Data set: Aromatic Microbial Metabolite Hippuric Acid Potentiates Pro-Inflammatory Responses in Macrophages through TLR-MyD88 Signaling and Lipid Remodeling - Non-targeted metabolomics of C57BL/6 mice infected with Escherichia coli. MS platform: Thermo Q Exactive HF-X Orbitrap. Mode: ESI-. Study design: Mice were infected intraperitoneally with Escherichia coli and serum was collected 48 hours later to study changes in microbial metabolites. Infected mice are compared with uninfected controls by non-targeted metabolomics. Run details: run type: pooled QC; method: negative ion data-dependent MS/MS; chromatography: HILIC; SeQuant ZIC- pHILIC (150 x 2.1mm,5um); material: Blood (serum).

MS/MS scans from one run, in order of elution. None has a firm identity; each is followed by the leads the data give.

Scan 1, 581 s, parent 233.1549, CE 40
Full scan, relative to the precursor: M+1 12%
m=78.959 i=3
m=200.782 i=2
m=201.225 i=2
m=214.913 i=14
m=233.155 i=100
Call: Tentative composition C15H21O2-.

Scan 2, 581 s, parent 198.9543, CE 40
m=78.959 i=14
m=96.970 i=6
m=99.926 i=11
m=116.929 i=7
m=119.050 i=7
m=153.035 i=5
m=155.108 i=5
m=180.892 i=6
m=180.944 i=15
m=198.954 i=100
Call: Reads as inorganic or metal-containing ion. The spectrum may be mixed.

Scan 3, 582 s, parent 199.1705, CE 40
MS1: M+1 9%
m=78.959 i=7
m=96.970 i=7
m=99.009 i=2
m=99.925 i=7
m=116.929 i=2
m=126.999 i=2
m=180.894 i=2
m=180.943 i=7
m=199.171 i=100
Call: Ion formula C12H23O2-; adduct and structure open.

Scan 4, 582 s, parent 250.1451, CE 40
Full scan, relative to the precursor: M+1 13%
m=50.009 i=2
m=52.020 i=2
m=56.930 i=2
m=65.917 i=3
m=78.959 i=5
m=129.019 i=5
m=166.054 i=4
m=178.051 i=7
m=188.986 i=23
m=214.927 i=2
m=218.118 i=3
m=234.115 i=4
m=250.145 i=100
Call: Tentative composition C14H20NO3-. This spectrum alone may not be enough to confirm it.

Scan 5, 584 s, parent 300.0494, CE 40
m=54.058 i=3
m=60.080 i=3
m=78.959 i=48 = O3P-
m=96.970 i=100 = H2O4P-
m=114.029 i=3
m=138.980 i=7 = C2H4O5P-
m=199.002 i=17 = C4H8O7P-
m=281.903 i=4
m=300.050 i=10 = precursor
Call: [M-H]- of C8H16NO9P; best candidate, uncertain: N-Acetyl-D-Glucosamine 6-Phosphate, CC(=O)NC1C(O)OC(COP(=O)(O)O)C(O)C1O. Class: Organooxygen compounds.
Ranked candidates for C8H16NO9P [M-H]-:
  N-Acetyl-D-Glucosamine 6-Phosphate, CC(=O)NC1C(O)OC(COP(=O)(O)O)C(O)C1O 0.60
  CC(=O)NC(C=O)C(O)C(O)C(O)COP(=O)(O)O 0.07
  something else 0.33

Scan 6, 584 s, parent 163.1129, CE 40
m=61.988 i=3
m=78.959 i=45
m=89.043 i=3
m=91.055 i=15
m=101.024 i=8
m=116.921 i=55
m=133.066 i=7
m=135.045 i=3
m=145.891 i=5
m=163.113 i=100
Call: Tentative composition C11H15O-. The spectrum may be mixed.

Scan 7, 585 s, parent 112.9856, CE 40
m=58.891 i=15
m=68.996 i=100 = CF3- loss of CO2
m=84.022 i=17
m=85.030 i=17
Call: [M-H]- of C2HF3O2, probably Trifluoroacetic acid, O=C(O)C(F)(F)F. Class: Carboxylic acids and derivatives. The spectrum may be mixed.
Ranked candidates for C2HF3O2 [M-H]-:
  Trifluoroacetic acid, O=C(O)C(F)(F)F 0.76
  something else 0.24

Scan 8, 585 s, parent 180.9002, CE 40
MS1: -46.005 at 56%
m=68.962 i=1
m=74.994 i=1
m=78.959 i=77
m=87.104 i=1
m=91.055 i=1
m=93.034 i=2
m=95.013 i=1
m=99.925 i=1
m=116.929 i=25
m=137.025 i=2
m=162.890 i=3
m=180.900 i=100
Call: Reads as inorganic or metal-containing ion.

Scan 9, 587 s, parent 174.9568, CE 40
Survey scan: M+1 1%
m=78.959 i=47 = O3P- metaphosphate
m=87.008 i=2
m=132.086 i=2
m=156.946 i=100 = CH3O5P2- loss of H2O
m=174.957 i=23 = precursor
Call: [M-H]- of CH6O6P2, probably Medronic acid, O=P(O)(O)CP(=O)(O)O. Class: Organic phosphonic acids and derivatives.
Ranked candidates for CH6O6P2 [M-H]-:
  Medronic acid, O=P(O)(O)CP(=O)(O)O 0.79
  [hydroxy(hydroxymethyl)phosphoryl]phosphonic acid, O=P(O)(O)P(=O)(O)CO 0.05
  something else 0.16

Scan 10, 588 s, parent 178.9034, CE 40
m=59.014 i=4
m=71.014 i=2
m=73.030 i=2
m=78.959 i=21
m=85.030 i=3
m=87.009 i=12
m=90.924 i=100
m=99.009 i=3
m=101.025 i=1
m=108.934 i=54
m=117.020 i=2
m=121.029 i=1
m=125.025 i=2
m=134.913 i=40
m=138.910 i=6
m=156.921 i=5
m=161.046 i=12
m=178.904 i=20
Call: Reads as inorganic or metal-containing ion.

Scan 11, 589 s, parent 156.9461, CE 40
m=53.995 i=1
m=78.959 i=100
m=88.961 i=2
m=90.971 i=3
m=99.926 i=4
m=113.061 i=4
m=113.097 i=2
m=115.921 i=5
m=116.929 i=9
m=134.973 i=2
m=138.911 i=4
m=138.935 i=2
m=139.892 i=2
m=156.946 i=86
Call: Reads as inorganic or metal-containing ion. The spectrum may be mixed.

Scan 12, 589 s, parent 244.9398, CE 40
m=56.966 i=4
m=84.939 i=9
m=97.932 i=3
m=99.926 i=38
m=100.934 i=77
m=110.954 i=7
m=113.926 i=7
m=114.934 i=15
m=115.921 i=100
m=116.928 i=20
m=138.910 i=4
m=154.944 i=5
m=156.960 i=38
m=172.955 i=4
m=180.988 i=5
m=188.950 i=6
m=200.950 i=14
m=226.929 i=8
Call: Reads as inorganic or metal-containing ion.

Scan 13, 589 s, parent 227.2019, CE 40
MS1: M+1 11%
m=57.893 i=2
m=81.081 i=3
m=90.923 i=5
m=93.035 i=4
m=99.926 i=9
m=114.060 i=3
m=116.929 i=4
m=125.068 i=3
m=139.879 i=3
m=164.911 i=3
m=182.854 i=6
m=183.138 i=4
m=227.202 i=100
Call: Tentative composition C14H27O2-. A better scan would help confirm this.

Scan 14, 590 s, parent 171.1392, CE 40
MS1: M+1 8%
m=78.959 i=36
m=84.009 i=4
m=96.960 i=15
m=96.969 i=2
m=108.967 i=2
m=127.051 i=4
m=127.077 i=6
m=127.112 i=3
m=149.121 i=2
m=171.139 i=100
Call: C10H19O2-; most likely C10H20O2 as [M-H]-. No structure assigned.

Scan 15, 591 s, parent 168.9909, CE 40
m=76.970 i=5
m=78.959 i=52 = O3P- loss of C3H6O3
m=80.022 i=5
m=96.970 i=100 = H2O4P- loss of C3H4O2
m=123.006 i=13
m=125.097 i=39
m=129.020 i=6
m=150.900 i=14
m=150.971 i=5
m=151.003 i=5
Call: [M-H]- of C3H7O6P; best candidate, uncertain: Glyceraldehyde 3-phosphate, O=CC(O)COP(=O)(O)O. The spectrum may be mixed.
Ranked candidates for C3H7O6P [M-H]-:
  Glyceraldehyde 3-phosphate, O=CC(O)COP(=O)(O)O 0.67
  something else 0.33

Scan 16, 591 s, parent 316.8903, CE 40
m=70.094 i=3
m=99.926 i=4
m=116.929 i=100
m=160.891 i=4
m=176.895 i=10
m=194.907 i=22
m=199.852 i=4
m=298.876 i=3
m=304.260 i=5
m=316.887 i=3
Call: Reads as inorganic or metal-containing ion.

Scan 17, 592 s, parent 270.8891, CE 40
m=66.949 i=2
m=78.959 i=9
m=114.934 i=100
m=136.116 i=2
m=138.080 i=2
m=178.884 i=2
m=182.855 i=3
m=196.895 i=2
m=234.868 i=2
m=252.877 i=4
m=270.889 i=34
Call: Reads as inorganic or metal-containing ion.

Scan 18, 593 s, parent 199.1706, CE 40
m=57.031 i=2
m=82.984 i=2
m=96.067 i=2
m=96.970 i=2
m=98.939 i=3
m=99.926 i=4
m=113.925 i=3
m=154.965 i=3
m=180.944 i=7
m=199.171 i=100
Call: Tentative composition C12H23O2-. A better scan would help confirm this. The spectrum may be mixed.

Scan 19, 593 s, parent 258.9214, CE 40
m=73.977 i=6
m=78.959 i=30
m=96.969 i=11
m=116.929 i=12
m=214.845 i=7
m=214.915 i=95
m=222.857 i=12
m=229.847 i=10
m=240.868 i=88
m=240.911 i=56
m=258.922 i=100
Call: Reads as inorganic or metal-containing ion.

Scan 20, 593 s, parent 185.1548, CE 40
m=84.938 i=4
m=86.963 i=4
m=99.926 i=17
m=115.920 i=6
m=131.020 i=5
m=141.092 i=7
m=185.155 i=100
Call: C11H21O2-; most likely C11H22O2 as [M-H]-. No structure assigned.

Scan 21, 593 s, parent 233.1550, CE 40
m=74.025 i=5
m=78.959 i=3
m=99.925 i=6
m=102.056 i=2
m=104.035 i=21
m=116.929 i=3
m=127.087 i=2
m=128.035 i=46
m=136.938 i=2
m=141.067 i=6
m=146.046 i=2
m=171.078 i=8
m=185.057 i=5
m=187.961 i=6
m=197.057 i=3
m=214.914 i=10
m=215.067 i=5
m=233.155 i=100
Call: Tentative composition C15H21O2-. The spectrum may be mixed.

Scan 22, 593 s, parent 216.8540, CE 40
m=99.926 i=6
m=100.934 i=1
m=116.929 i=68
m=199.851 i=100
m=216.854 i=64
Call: Reads as inorganic or metal-containing ion.

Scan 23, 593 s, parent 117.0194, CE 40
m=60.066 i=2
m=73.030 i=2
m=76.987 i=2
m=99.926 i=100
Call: C4H5O4-; most likely C4H6O4 as [M-H]-. No structure assigned. The spectrum may be mixed.

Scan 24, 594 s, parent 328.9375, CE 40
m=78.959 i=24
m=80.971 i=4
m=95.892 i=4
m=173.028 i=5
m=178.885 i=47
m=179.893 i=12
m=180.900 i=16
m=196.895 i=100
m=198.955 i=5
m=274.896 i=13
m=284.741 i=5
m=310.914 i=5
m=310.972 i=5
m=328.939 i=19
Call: Reads as inorganic or metal-containing ion.

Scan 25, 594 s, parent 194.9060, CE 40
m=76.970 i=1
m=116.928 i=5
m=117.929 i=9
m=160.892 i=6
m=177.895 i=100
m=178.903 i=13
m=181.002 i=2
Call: Reads as inorganic or metal-containing ion.
